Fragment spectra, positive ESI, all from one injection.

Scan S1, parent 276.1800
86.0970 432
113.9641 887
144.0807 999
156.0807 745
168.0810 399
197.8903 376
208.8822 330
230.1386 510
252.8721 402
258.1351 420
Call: Likely inorganic or metal-containing ion. A better scan would help confirm this. Confidence 0.78. Retention time: 67 s.

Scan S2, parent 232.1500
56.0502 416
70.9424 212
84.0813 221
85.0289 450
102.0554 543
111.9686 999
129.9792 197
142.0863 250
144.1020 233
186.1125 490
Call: Fragments with one fitting formula: 84.0813 C5H10N+, 56.0502 C3H6N+. Possible markers: 84.0813 (lysine or pipecolate immonium). No formula scored well. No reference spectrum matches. Retention time: 67 s.

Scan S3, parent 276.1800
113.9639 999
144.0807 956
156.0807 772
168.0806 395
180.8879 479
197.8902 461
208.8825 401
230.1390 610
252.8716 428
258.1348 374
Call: Likely inorganic or metal-containing ion. A better scan would help confirm this. Confidence 0.78. Retention time: 68 s.

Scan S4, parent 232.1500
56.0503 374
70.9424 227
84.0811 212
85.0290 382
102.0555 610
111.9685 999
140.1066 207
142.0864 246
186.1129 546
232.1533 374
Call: Fragments with one fitting formula: 84.0811 C5H10N+, 56.0503 C3H6N+. Possible markers: 84.0811 (lysine or pipecolate immonium). No formula scored well. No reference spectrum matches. Retention time: 68 s.

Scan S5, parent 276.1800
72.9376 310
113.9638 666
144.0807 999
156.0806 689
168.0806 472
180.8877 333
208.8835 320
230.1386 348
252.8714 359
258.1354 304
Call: Likely inorganic or metal-containing ion. A better scan would help confirm this. Confidence 0.78. Retention time: 70 s.

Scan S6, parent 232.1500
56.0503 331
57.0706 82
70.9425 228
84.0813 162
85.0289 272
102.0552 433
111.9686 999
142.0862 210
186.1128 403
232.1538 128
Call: Fragments with one fitting formula: 84.0813 C5H10N+, 57.0706 C4H9+, 56.0503 C3H6N+. Possible markers: 84.0813 (lysine or pipecolate immonium). No formula scored well. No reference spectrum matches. Retention time: 70 s.

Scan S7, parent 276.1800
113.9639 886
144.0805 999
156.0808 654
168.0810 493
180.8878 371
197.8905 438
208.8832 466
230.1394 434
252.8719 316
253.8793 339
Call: Likely inorganic or metal-containing ion. A better scan would help confirm this. Confidence 0.78. Retention time: 71 s.

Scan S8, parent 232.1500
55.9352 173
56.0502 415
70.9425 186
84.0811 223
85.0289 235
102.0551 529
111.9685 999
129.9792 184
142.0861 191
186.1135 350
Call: Fragments with one fitting formula: 84.0811 C5H10N+, 56.0502 C3H6N+. Possible markers: 84.0811 (lysine or pipecolate immonium). No formula scored well. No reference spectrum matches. Retention time: 71 s.

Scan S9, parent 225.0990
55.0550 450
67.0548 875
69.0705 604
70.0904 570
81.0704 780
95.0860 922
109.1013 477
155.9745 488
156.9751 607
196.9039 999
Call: Fragments with one fitting formula: 109.1013 C8H13+, 95.0860 C7H11+, 81.0704 C6H9+, 69.0705 C5H9+, 67.0548 C5H7+, 55.0550 C4H7+. No formula scored well. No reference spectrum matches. Retention time: 72 s.

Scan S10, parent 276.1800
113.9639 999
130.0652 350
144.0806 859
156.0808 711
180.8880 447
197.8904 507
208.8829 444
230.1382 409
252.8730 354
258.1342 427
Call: Likely inorganic or metal-containing ion. A better scan would help confirm this. Confidence 0.78. Retention time: 72 s.

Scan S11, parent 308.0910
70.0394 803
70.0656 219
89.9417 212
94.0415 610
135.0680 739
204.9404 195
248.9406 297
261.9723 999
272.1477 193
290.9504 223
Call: Fragments with one fitting formula: 70.0656 C4H8N+. Possible markers: 70.0656 (proline immonium). No formula scored well. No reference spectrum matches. Retention time: 73 s.

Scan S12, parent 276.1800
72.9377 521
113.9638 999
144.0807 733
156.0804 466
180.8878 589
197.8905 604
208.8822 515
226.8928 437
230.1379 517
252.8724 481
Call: Likely inorganic or metal-containing ion. A better scan would help confirm this. Confidence 0.78. Retention time: 74 s.

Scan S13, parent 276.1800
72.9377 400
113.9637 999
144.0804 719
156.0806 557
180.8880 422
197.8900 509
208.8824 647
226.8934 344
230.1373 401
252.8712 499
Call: Likely inorganic or metal-containing ion. A better scan would help confirm this. Confidence 0.78. Retention time: 75 s.

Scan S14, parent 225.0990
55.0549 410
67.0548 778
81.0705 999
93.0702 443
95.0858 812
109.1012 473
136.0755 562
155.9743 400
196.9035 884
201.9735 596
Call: Fragments with one fitting formula: 95.0858 C7H11+, 93.0702 C7H9+, 81.0705 C6H9+, 67.0548 C5H7+, 55.0549 C4H7+. No formula scored well. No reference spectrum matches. Retention time: 76 s.

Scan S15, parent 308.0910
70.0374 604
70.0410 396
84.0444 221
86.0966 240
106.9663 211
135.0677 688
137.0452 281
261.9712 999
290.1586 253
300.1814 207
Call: Fragments with one fitting formula: 86.0966 C5H12N+, 84.0444 C4H6NO+. Possible markers: 86.0966 (leucine or isoleucine immonium), 84.0444 (glutamate or glutamine fragment). No formula scored well. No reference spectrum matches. Retention time: 77 s.

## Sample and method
Source: Papio
MS platform: Q Exactive
Preparation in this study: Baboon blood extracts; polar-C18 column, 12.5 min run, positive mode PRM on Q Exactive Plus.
Material: blood
Method: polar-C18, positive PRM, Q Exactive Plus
Project: Massive UTEP BB Pos PRM 04192019
Accession: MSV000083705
